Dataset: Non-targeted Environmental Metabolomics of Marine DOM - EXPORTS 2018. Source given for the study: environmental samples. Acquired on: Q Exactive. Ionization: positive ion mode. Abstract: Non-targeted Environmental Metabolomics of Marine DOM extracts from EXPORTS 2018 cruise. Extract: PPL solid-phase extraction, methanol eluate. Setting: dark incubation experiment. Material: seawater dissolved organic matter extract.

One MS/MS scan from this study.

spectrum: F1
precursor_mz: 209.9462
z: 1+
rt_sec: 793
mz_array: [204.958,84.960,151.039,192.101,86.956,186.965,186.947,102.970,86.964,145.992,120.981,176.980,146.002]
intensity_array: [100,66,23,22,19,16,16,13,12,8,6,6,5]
Likely inorganic or metal-containing ion.
